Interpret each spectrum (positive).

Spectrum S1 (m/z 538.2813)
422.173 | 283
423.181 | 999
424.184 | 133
Candidate ion formulas, none certain: C31H40NO7+ (score 0.69, explains 77%). If right, neutral C31H39NO7, [M+H]+. Retention 388 s.

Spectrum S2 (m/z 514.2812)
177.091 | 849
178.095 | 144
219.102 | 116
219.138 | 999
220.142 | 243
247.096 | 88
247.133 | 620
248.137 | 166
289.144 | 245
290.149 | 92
Likely C=C(C)C(=O)OCCOCCOc1ccc(C(C)(C)c2ccc(OCCOC(=O)C(=C)C)cc2)cc1 or a close isomer (C29H36O7, [M+NH4]+). This scan alone may not settle the call. Confidence 0.81. Retention 406 s.
Possible structures for C29H36O7 [M+NH4]+ (probability): C=C(C)C(=O)OCCOCCOc1ccc(C(C)(C)c2ccc(OCCOC(=O)C(=C)C)cc2)cc1 36% | none of these 64%

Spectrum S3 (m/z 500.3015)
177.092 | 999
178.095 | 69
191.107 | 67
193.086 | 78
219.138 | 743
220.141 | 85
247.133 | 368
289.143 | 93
Best ion formula, uncertain: C29H42NO6+. Confidence 0.62. Retention 401 s.

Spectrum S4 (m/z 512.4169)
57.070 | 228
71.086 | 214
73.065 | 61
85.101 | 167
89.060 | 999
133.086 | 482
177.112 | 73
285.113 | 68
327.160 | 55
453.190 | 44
Tentatively Dodecylheptaglycol, CCCCCCCCCCCCOCCOCCOCCOCCOCCOCCOCCO or a related isomer (C26H54O8, [M+NH4]+). Class: Organooxygen compounds. Confidence 0.52. Retention 387 s.
Possible structures for C26H54O8 [M+NH4]+ (probability): Dodecylheptaglycol, CCCCCCCCCCCCOCCOCCOCCOCCOCCOCCOCCO 52% | none of these 48%

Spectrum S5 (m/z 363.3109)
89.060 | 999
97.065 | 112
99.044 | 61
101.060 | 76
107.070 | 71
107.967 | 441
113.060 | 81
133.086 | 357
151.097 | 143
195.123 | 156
Tentatively 3,6,9,12-Tetraoxatetracosan-1-ol, CCCCCCCCCCCCOCCOCCOCCOCCO or a related isomer (C20H42O5, [M+H]+). Class: Organooxygen compounds. Confidence 0.60. Retention 384 s.
Possible structures for C20H42O5 [M+H]+ (probability): 3,6,9,12-Tetraoxatetracosan-1-ol, CCCCCCCCCCCCOCCOCCOCCOCCO 60% | none of these 40%

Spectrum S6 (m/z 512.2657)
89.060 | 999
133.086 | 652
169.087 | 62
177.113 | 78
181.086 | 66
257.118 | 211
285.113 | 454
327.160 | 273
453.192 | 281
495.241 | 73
Precursor loses C3H9N to 453.192. Low-mass fragments fit 169.087 C9H13O3+, 133.086 C6H13O3+, 89.060 C4H9O2+. Often a marker: 133.086 (polyethylene glycol unit), 89.060 (polyethylene glycol unit); isomers are possible. Candidate ion formulas, none certain: C29H38NO7+ (score 0.75, explains 84%). Retention 384 s.

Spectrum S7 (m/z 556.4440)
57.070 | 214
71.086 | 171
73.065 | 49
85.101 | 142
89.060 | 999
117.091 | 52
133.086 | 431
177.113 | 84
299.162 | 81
Likely Octaethylene glycol monododecyl ether, CCCCCCCCCCCCOCCOCCOCCOCCOCCOCCOCCOCCO or a close isomer (C28H58O9, [M+NH4]+). Class: Organooxygen compounds. Confidence 0.74. Retention 386 s.
Possible structures for C28H58O9 [M+NH4]+ (probability): Octaethylene glycol monododecyl ether, CCCCCCCCCCCCOCCOCCOCCOCCOCCOCCOCCOCCO 74% | none of these 26%

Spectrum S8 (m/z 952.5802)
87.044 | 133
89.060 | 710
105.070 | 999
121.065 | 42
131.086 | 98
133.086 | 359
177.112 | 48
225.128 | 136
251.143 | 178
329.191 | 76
Low-mass fragments fit 133.086 C6H13O3+, 131.086 C10H11+, 105.070 C8H9+, 89.060 C4H9O2+, 87.044 C4H7O2+. Often a marker: 133.086 (polyethylene glycol unit), 89.060 (polyethylene glycol unit); isomers are possible. Retention 397 s.

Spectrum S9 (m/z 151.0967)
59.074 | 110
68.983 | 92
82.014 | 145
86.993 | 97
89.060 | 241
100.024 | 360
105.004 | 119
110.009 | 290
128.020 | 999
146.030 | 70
Ion formula C6H15O4+; adduct and structure open. Possibly formed in the source. Some main peaks are unassigned, so the spectrum may be mixed. Retention 385 s.

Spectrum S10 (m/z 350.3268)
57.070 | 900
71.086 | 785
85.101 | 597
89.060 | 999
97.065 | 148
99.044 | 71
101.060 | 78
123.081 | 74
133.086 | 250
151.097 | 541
Tentatively 2-[2-(2-tridecoxyethoxy)ethoxy]ethanol, CCCCCCCCCCCCCOCCOCCOCCO or a related isomer (C19H40O4, [M+NH4]+). Class: Organooxygen compounds. Confidence 0.56. Retention 388 s.
Possible structures for C19H40O4 [M+NH4]+ (probability): 2-[2-(2-tridecoxyethoxy)ethoxy]ethanol, CCCCCCCCCCCCCOCCOCCOCCO 56% | 2-[2-[2-(11-methyldodecoxy)ethoxy]ethoxy]ethanol, CC(C)CCCCCCCCCCOCCOCCOCCO 7% | none of these 37%

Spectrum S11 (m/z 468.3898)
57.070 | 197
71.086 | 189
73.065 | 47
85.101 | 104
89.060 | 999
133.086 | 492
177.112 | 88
Tentatively Hexaethylene glycol monododecyl ether, CCCCCCCCCCCCOCCOCCOCCOCCOCCOCCO or a related isomer (C24H50O7, [M+NH4]+). Class: Organooxygen compounds. Confidence 0.56. Retention 387 s.
Possible structures for C24H50O7 [M+NH4]+ (probability): Hexaethylene glycol monododecyl ether, CCCCCCCCCCCCOCCOCCOCCOCCOCCOCCO 56% | none of these 44%

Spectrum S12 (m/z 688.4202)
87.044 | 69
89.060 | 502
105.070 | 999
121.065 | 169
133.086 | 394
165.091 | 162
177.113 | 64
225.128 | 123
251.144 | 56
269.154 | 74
Low-mass fragments fit 165.091 C10H13O2+, 133.086 C6H13O3+, 121.065 C8H9O+, 105.070 C8H9+, 89.060 C4H9O2+. Often a marker: 133.086 (polyethylene glycol unit), 89.060 (polyethylene glycol unit); isomers are possible. Retention 406 s.

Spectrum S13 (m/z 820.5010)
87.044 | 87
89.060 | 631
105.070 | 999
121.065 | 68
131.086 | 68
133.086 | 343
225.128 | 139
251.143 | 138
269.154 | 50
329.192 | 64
Low-mass fragments fit 133.086 C6H13O3+, 121.065 C8H9O+, 105.070 C8H9+, 89.060 C4H9O2+, 87.044 C4H7O2+. Often a marker: 133.086 (polyethylene glycol unit), 89.060 (polyethylene glycol unit); isomers are possible. Retention 400 s.

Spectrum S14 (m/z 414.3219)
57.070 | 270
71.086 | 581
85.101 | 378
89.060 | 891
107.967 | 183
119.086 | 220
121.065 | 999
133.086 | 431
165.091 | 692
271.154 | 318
Tentatively nonoxynol 4, CCCCCCCCCc1ccc(OCCOCCOCCOCCO)cc1 or a related isomer (C23H40O5, [M+NH4]+). Confidence 0.51. Retention 378 s.
Possible structures for C23H40O5 [M+NH4]+ (probability): CCCCCCC(C)(C)c1ccc(OCCOCCOCCOCCO)cc1 30% | nonoxynol 4, CCCCCCCCCc1ccc(OCCOCCOCCOCCO)cc1 15% | none of these 55%

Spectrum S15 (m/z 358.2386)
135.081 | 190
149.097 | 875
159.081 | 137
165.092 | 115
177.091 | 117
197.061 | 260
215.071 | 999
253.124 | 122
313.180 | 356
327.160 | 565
Precursor loses C2H7N to 313.180. Best ion formula, uncertain: C22H32NO3+. Confidence 0.68. Retention 401 s.

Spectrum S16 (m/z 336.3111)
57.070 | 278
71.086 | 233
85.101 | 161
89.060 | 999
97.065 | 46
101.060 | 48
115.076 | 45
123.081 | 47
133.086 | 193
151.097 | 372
Likely Triethylene Glycol Monododecyl Ether, CCCCCCCCCCCCOCCOCCOCCO or a close isomer (C18H38O4, [M+NH4]+). Class: Organooxygen compounds. Confidence 0.77. Retention 390 s.
Possible structures for C18H38O4 [M+NH4]+ (probability): Triethylene Glycol Monododecyl Ether, CCCCCCCCCCCCOCCOCCOCCO 77% | 2-[2-[2-(10-methylundecoxy)ethoxy]ethoxy]ethanol, CC(C)CCCCCCCCCOCCOCCOCCO 3% | none of these 20%

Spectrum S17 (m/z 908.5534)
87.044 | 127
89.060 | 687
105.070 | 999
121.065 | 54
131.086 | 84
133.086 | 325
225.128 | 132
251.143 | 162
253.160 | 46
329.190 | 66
Low-mass fragments fit 133.086 C6H13O3+, 131.086 C10H11+, 105.070 C8H9+, 89.060 C4H9O2+, 87.044 C4H7O2+. Often a marker: 133.086 (polyethylene glycol unit), 89.060 (polyethylene glycol unit); isomers are possible. Retention 398 s.

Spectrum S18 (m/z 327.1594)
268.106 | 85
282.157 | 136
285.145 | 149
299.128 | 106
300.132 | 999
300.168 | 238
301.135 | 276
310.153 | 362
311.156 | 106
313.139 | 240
Reads as metal adduct ion. Confidence 0.55. Retention 402 s.

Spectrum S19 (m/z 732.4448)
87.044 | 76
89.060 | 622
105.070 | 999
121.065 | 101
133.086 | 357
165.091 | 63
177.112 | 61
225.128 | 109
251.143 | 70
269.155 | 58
Low-mass fragments fit 133.086 C6H13O3+, 121.065 C8H9O+, 105.070 C8H9+, 89.060 C4H9O2+, 87.044 C4H7O2+. Often a marker: 133.086 (polyethylene glycol unit), 89.060 (polyethylene glycol unit); isomers are possible. Retention 403 s.

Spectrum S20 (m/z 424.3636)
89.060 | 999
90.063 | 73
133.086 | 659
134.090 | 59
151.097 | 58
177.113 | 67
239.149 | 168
Likely Laureth-5, CCCCCCCCCCCCOCCOCCOCCOCCOCCO or a close isomer (C22H46O6, [M+NH4]+). Class: Organooxygen compounds. Confidence 0.78. Retention 383 s.
Possible structures for C22H46O6 [M+NH4]+ (probability): Laureth-5, CCCCCCCCCCCCOCCOCCOCCOCCOCCO 49% | CCCCCCCCCCC(C)OCCOCCOCCOCCOCCO 17% | CCCCCCCCCC(CC)OCCOCCOCCOCCOCCO 9% | CCCCCCCC(CCCC)OCCOCCOCCOCCOCCO 4% | none of these 21%

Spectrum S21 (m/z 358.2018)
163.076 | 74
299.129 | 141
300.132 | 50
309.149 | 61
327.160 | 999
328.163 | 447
Precursor loses CH5N to 327.160, C3H9N to 299.129. Best ion formula, uncertain: C21H28NO4+. Confidence 0.62. Retention 403 s.

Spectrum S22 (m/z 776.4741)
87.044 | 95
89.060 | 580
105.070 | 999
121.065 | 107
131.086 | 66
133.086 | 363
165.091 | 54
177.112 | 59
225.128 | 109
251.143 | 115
Low-mass fragments fit 133.086 C6H13O3+, 121.065 C8H9O+, 105.070 C8H9+, 89.060 C4H9O2+, 87.044 C4H7O2+. Often a marker: 133.086 (polyethylene glycol unit), 89.060 (polyethylene glycol unit); isomers are possible. Retention 402 s.

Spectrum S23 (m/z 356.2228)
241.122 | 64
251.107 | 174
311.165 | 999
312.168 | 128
Precursor loses C2H7N to 311.165. Candidate ion formulas, none certain: C22H30NO3+ (score 0.79, explains 50%). If right, neutral C22H29NO3, [M+H]+. Retention 393 s.

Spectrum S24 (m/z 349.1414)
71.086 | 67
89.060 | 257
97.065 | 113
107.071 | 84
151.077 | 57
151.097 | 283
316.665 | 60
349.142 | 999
C20H22NaO4+; most likely C20H22O4 as [M+Na]+. No structure assigned. Another ion of the same compound would help confirm this. Confidence 0.90. Retention 404 s.

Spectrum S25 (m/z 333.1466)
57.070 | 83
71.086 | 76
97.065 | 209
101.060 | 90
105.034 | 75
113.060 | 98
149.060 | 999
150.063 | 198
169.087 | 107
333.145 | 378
C20H22NaO3+; most likely C20H22O3 as [M+Na]+. No structure assigned. Another ion of the same compound would help confirm this. Confidence 0.74. Retention 393 s.

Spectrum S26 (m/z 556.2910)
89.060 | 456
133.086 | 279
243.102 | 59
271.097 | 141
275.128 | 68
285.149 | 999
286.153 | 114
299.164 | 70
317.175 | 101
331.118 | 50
Low-mass fragments fit 133.086 C6H13O3+, 89.060 C4H9O2+. Often a marker: 133.086 (polyethylene glycol unit), 89.060 (polyethylene glycol unit); isomers are possible. Retention 383 s.

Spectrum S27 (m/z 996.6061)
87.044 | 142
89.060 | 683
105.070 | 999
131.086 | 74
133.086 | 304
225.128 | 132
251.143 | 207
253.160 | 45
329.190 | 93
Low-mass fragments fit 133.086 C6H13O3+, 131.086 C10H11+, 105.070 C8H9+, 89.060 C4H9O2+, 87.044 C4H7O2+. Often a marker: 133.086 (polyethylene glycol unit), 89.060 (polyethylene glycol unit); isomers are possible. Retention 397 s.

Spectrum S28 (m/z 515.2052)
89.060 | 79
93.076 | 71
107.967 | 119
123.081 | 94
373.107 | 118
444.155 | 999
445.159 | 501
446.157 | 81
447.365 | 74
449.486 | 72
Low-mass fragments fit 89.060 C4H9O2+. Retention 389 s.

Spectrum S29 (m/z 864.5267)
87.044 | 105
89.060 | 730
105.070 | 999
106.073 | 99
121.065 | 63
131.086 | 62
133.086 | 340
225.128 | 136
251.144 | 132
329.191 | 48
Low-mass fragments fit 133.086 C6H13O3+, 121.065 C8H9O+, 105.070 C8H9+, 89.060 C4H9O2+, 87.044 C4H7O2+. Often a marker: 133.086 (polyethylene glycol unit), 89.060 (polyethylene glycol unit); isomers are possible. Retention 400 s.

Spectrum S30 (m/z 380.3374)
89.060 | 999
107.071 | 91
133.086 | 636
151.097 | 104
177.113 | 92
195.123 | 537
Tentatively 3,6,9,12-Tetraoxatetracosan-1-ol, CCCCCCCCCCCCOCCOCCOCCOCCO or a related isomer (C20H42O5, [M+NH4]+). Class: Organooxygen compounds. Confidence 0.69. Retention 383 s.
Possible structures for C20H42O5 [M+NH4]+ (probability): 3,6,9,12-Tetraoxatetracosan-1-ol, CCCCCCCCCCCCOCCOCCOCCOCCO 69% | 2-[2-[2-(2-dodecan-2-yloxyethoxy)ethoxy]ethoxy]ethanol, CCCCCCCCCCC(C)OCCOCCOCCOCCO 9% | 2-[2-[2-(2-dodecan-3-yloxyethoxy)ethoxy]ethoxy]ethanol, CCCCCCCCCC(CC)OCCOCCOCCOCCO 6% | none of these 16%

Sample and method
Organism: Homo sapiens
MS platform: Q Exactive
Preparation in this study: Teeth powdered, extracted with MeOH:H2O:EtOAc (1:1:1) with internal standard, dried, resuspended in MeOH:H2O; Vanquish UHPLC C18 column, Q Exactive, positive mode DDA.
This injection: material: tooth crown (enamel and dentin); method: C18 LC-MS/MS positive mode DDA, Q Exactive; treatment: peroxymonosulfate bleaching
Data set: phase 3 300 human teeth samples
Tags: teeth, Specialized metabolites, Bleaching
